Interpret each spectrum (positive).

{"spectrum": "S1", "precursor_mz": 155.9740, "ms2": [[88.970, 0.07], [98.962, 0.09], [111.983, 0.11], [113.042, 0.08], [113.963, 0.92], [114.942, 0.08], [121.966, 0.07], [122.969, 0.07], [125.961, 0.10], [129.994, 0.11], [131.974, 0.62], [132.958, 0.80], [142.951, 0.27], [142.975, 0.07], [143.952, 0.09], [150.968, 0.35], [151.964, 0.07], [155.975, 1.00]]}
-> Likely inorganic or metal-containing ion. (p = 0.80). It comes off at 892 s.

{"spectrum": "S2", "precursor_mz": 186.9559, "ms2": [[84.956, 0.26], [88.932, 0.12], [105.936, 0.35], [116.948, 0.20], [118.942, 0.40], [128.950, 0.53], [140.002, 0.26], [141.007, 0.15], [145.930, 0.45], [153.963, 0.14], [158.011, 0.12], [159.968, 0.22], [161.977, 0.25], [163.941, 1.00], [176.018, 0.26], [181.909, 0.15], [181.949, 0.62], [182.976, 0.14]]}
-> Likely inorganic or metal-containing ion. A better scan would help confirm this. (p = 0.78). It comes off at 889 s.

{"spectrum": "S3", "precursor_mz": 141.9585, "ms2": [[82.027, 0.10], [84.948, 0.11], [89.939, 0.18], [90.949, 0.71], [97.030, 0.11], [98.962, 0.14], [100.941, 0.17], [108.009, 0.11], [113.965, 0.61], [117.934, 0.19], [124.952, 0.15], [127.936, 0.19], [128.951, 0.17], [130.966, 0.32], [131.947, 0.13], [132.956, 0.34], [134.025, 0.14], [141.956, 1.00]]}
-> Likely inorganic or metal-containing ion. A better scan would help confirm this. (p = 0.78). It comes off at 888 s.

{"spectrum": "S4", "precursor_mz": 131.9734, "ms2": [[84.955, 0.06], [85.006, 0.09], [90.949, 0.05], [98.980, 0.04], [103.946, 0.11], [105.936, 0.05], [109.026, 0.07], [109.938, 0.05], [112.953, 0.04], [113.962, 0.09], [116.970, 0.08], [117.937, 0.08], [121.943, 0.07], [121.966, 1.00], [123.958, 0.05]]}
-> Reads as iron adduct ion (FeC2H6NO2+). (p = 0.97). It comes off at 885 s.

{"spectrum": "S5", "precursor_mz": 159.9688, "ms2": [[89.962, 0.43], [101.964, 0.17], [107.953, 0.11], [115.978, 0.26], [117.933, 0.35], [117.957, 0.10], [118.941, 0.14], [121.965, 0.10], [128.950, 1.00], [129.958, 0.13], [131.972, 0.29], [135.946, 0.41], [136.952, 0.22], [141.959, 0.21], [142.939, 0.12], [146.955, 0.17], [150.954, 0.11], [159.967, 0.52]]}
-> Likely inorganic or metal-containing ion. A better scan would help confirm this. (p = 0.78). It comes off at 894 s.

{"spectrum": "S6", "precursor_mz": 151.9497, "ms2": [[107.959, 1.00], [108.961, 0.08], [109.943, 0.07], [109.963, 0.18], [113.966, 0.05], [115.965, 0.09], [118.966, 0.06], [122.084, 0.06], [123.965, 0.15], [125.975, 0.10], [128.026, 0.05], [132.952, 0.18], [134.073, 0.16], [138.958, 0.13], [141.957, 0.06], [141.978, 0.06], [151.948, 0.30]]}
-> Likely inorganic or metal-containing ion. (p = 0.80). It comes off at 881 s.

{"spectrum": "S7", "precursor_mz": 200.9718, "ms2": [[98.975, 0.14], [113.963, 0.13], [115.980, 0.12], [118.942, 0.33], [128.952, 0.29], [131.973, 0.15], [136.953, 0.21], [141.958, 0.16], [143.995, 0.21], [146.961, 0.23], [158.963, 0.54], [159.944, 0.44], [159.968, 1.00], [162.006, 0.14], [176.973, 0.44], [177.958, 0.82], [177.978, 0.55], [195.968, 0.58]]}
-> Likely inorganic or metal-containing ion. (p = 0.80). It comes off at 890 s.

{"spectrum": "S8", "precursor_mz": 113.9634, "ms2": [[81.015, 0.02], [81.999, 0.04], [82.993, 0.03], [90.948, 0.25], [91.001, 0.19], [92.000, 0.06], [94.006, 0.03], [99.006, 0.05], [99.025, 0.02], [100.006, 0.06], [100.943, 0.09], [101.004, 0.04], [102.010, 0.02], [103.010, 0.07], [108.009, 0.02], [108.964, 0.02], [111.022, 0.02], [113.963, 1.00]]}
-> Reads as iron adduct ion (FeC2H4NO+). A better scan would help confirm this. (p = 0.94). It comes off at 884 s.

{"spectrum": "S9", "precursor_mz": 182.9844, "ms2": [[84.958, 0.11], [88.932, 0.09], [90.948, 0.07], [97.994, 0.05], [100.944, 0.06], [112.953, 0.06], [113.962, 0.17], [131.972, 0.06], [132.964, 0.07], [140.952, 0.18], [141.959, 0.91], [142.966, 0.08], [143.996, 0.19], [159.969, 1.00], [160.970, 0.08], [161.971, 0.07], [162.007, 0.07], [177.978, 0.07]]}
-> Likely inorganic or metal-containing ion. (p = 0.80). It comes off at 884 s.

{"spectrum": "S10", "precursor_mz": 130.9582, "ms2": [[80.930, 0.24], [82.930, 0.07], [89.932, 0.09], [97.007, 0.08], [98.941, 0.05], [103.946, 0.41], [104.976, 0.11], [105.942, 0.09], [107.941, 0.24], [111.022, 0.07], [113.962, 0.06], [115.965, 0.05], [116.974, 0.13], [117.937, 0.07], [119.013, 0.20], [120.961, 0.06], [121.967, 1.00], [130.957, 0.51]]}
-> Likely inorganic or metal-containing ion. A better scan would help confirm this. (p = 0.78). It comes off at 882 s.

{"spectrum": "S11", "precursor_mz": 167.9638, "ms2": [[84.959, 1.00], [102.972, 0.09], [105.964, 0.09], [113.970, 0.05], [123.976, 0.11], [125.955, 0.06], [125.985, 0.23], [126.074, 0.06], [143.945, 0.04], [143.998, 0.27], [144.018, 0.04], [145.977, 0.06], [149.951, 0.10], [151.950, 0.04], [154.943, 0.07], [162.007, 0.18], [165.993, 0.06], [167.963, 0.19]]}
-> Likely inorganic or metal-containing ion. (p = 0.80). It comes off at 882 s.

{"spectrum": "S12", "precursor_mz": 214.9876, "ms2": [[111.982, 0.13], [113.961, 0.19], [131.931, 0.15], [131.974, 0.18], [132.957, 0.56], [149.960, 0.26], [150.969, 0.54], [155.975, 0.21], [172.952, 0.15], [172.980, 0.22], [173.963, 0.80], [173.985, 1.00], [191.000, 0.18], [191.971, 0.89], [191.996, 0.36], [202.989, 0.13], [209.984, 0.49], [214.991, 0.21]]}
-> Likely inorganic or metal-containing ion. A better scan would help confirm this. (p = 0.78). It comes off at 896 s.

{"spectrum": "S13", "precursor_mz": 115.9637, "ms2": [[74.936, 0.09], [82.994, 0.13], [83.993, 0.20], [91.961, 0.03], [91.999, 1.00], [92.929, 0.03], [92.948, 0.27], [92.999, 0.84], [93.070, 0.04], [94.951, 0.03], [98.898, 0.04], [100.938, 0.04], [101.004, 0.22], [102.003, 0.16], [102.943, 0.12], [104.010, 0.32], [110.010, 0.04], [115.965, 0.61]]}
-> Likely inorganic or metal-containing ion. A better scan would help confirm this. (p = 0.78). It comes off at 881 s.

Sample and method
Source: Citrus sinensis
Mass spectrometer: maXis 4G
Preparation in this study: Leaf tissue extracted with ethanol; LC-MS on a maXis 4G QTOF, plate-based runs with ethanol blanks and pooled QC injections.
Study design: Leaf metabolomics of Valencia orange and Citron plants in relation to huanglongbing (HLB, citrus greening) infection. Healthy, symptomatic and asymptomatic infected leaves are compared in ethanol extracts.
Extract: ethanol
Strain: Valencia orange
Material: leaf
Study: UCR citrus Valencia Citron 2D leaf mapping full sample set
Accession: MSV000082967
